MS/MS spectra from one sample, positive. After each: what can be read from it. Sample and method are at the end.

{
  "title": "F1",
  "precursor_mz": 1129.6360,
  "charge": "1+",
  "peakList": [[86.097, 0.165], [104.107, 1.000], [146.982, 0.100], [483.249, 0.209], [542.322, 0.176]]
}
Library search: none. Formula: undetermined. Low-mass fragments fit 104.107 C5H14NO+, 86.097 C5H12N+. Often a marker: 104.107 (choline); isomers are possible. tR 6.1 min.

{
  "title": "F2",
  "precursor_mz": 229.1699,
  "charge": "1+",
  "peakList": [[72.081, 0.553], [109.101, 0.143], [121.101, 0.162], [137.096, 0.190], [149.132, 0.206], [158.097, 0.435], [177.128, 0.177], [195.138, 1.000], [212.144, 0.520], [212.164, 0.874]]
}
Ion formula probably C15H21N2+. tR 3.9 min.
Fragment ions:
  m/z 72.081 C4H10N+
  m/z 109.101 C8H13+
  m/z 121.101 C9H13+
  m/z 149.132 C11H17+
  m/z 158.097 C11H12N+
  m/z 212.144 C15H18N+
Chance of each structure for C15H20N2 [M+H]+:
  Cc1ccc2[nH]c3c(c2c1)CN(C(C)C)CC3, p=0.11
  not listed, p=0.89

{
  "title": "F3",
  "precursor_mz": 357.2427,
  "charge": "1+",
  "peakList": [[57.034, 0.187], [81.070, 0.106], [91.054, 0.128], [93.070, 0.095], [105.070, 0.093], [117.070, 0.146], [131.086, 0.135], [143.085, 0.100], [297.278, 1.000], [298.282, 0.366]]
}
Ion formula probably C23H33O3+. May be an in-source fragment. Much of the strong signal is not assigned to this ion. tR 7.4 min.

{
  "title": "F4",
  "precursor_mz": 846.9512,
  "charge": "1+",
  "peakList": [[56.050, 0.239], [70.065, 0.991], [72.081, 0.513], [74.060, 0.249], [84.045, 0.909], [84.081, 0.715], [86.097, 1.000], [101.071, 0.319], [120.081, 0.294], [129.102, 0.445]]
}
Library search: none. Formula: undetermined. Low-mass fragments fit 129.102 C6H13N2O+, 120.081 C8H10N+, 101.071 C4H9N2O+, 86.097 C5H12N+, 84.081 C5H10N+, 84.045 C4H6NO+, 74.060 C3H8NO+, 72.081 C4H10N+, 70.065 C4H8N+, 56.050 C3H6N+. Often a marker: 120.081 (phenylalanine immonium), 86.097 (leucine or isoleucine immonium), 84.081 (lysine or pipecolate immonium); isomers are possible. tR 5.3 min.

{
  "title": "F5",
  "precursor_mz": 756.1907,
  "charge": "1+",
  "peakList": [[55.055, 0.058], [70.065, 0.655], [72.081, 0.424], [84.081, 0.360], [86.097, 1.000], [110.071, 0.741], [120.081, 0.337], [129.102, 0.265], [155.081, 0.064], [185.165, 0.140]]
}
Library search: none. Formula: undetermined. Low-mass fragments fit 129.102 C6H13N2O+, 120.081 C8H10N+, 110.071 C5H8N3+, 86.097 C5H12N+, 84.081 C5H10N+, 72.081 C4H10N+, 70.065 C4H8N+, 55.055 C4H7+. Often a marker: 120.081 (phenylalanine immonium), 110.071 (histidine immonium), 86.097 (leucine or isoleucine immonium); isomers are possible. tR 4.5 min.

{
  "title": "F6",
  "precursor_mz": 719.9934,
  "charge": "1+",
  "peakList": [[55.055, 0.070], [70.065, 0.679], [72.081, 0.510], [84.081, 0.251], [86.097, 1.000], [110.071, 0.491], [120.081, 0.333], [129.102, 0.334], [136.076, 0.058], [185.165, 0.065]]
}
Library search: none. Formula: undetermined. Low-mass fragments fit 136.076 C8H10NO+, 129.102 C6H13N2O+, 120.081 C8H10N+, 110.071 C5H8N3+, 86.097 C5H12N+, 84.081 C5H10N+, 72.081 C4H10N+, 70.065 C4H8N+, 55.055 C4H7+. Often a marker: 120.081 (phenylalanine immonium), 110.071 (histidine immonium), 86.097 (leucine or isoleucine immonium); isomers are possible. tR 4.5 min.

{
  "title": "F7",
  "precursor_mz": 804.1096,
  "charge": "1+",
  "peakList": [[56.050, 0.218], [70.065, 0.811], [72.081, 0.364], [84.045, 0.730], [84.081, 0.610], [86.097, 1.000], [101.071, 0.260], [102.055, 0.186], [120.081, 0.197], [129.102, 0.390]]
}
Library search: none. Formula: undetermined. Low-mass fragments fit 129.102 C6H13N2O+, 120.081 C8H10N+, 102.055 C4H8NO2+, 101.071 C4H9N2O+, 86.097 C5H12N+, 84.081 C5H10N+, 84.045 C4H6NO+, 72.081 C4H10N+, 70.065 C4H8N+, 56.050 C3H6N+. Often a marker: 120.081 (phenylalanine immonium), 84.081 (lysine or pipecolate immonium), 84.045 (glutamate or glutamine fragment); isomers are possible. tR 5.2 min.

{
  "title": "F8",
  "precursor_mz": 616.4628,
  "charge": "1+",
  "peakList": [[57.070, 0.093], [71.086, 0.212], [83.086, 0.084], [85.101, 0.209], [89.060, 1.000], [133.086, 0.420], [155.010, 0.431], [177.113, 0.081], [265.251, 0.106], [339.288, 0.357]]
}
Tentatively CCCCCCCCCCOCCOCCOCCOCCOCCOCCOCCOCCOCCOCCO or a related isomer (C30H62O11, [M+NH4]+). Class: Organooxygen compounds. tR 6.4 min.
Fragment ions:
  m/z 57.070 C4H9+
  m/z 71.086 C5H11+
  m/z 83.086 C6H11+
  m/z 85.101 C6H13+
  m/z 89.060 C4H9O2+
  m/z 133.086 C6H13O3+
  m/z 177.113 C8H17O4+
Chance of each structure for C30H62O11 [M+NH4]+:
  CCCCCCCCCCOCCOCCOCCOCCOCCOCCOCCOCCOCCOCCO, p=0.39
  CCCCCCCCCCCCOOCCOCCOCCOCCOCCOCCOCCOCCOCCO, p=0.09
  not listed, p=0.52

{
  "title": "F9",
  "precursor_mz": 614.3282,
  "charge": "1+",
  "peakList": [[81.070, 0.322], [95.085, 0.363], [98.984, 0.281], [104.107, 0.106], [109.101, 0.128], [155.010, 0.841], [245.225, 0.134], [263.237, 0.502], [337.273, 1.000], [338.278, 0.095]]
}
A weak lead: LPI 18:2, C27H49O12P, [M+NH4]+. tR 6.0 min.
Fragment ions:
  m/z 81.070 C6H9+
  m/z 95.085 C7H11+
  m/z 98.984 H4O4P+
  m/z 109.101 C8H13+
  m/z 155.010 C3H8O5P+
  m/z 245.225 C18H29+
  m/z 263.237 C18H31O+
  m/z 337.273 C21H37O3+

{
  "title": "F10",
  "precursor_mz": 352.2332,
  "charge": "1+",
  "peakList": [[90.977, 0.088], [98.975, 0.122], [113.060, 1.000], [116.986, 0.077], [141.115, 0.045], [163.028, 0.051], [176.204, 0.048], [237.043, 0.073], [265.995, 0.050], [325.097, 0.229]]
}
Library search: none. Ranked ion formulas (unconfirmed): C16H34NO7+ 0.12. Low-mass fragments fit 113.060 C6H9O2+. tR 3.3 min.

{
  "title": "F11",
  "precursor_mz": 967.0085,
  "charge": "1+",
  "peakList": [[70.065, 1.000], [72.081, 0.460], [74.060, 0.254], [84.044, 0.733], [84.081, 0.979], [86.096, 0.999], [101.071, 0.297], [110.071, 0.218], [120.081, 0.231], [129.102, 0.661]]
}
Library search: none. Formula: undetermined. Low-mass fragments fit 129.102 C6H13N2O+, 120.081 C8H10N+, 110.071 C5H8N3+, 101.071 C4H9N2O+, 86.096 C5H12N+, 84.081 C5H10N+, 84.044 C4H6NO+, 74.060 C3H8NO+, 72.081 C4H10N+, 70.065 C4H8N+. Often a marker: 120.081 (phenylalanine immonium), 110.071 (histidine immonium), 86.096 (leucine or isoleucine immonium); isomers are possible. tR 5.3 min.

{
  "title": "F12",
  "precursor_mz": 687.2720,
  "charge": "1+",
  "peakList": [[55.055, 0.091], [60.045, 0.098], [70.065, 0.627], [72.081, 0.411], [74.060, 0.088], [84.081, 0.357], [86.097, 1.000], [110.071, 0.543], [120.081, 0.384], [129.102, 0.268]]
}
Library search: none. Ranked ion formulas (unconfirmed): C29H43N4O15+ 0.11. Low-mass fragments fit 129.102 C6H13N2O+, 120.081 C8H10N+, 110.071 C5H8N3+, 86.097 C5H12N+, 84.081 C5H10N+, 74.060 C3H8NO+, 72.081 C4H10N+, 70.065 C4H8N+, 60.045 C2H6NO+, 55.055 C4H7+. Often a marker: 120.081 (phenylalanine immonium), 110.071 (histidine immonium), 86.097 (leucine or isoleucine immonium); isomers are possible. tR 4.4 min.

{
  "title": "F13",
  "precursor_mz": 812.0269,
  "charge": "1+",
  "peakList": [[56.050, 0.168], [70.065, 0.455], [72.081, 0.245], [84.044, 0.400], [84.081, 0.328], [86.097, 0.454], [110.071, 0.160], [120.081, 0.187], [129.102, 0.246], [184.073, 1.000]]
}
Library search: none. Formula: undetermined. Low-mass fragments fit 129.102 C6H13N2O+, 120.081 C8H10N+, 110.071 C5H8N3+, 86.097 C5H12N+, 84.081 C5H10N+, 84.044 C4H6NO+, 72.081 C4H10N+, 70.065 C4H8N+, 56.050 C3H6N+. Often a marker: 120.081 (phenylalanine immonium), 110.071 (histidine immonium), 84.081 (lysine or pipecolate immonium); isomers are possible. tR 5.5 min.

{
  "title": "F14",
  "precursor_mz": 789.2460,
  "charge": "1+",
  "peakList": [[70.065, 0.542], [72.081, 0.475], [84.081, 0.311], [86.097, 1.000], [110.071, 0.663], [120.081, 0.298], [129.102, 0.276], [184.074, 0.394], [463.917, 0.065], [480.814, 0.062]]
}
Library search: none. Formula: undetermined. Low-mass fragments fit 129.102 C6H13N2O+, 120.081 C8H10N+, 110.071 C5H8N3+, 86.097 C5H12N+, 84.081 C5H10N+, 72.081 C4H10N+, 70.065 C4H8N+. Often a marker: 120.081 (phenylalanine immonium), 110.071 (histidine immonium), 84.081 (lysine or pipecolate immonium); isomers are possible. tR 4.5 min.

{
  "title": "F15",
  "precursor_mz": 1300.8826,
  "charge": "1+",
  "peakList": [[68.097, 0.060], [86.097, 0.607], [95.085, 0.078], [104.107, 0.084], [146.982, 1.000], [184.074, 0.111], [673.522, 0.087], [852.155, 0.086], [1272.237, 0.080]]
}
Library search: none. Formula: undetermined. Low-mass fragments fit 104.107 C5H14NO+, 95.085 C7H11+, 86.097 C5H12N+. tR 7.1 min.
